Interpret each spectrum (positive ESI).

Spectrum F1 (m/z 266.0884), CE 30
m/z 136.062 I 1.00 / m/z 266.088 I 0.41 = precursor / m/z 71.013 I 0.08 = C3H3O2+
ID: Ion C10H12N5O4+, likely [M+H]+ of C10H11N5O4; structure open. Estimated probability 0.77.
Candidates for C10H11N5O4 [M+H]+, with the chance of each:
  5'-dehydroadenosine, Nc1ncnc2c1ncn2C1OC(C=O)C(O)C1O (0.20)
  Adenosine dialdehyde, Nc1ncnc2c1ncn2C(C=O)OC(C=O)CO (0.06)
  other (0.74)

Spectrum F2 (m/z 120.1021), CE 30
m/z 120.102 I 1.00 = precursor / m/z 102.092 I 0.94 = C5H12NO+ loss of H2O / m/z 58.066 I 0.78 = C3H8N+ loss of C2H6O2 / m/z 76.076 I 0.05 = C3H10NO+ loss of C2H4O / m/z 84.081 I 0.03 / m/z 56.050 I 0.02 / m/z 74.061 I 0.02
ID: Likely Methyldiethanolamine, CN(CCO)CCO (C5H13NO2, [M+H]+). Class: Organonitrogen compounds. Estimated probability 0.70.
Candidates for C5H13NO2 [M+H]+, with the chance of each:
  Methyldiethanolamine, CN(CCO)CCO (0.70)
  other (0.30)

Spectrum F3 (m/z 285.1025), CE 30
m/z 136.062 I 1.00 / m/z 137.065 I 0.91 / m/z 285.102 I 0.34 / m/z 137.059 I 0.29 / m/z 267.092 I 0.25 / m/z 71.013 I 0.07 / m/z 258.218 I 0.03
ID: Ion C10H14N5O5+, likely [M+H]+ of C10H13N5O5; structure open. The selected precursor is its M+1 isotope peak. Estimated probability 0.92.
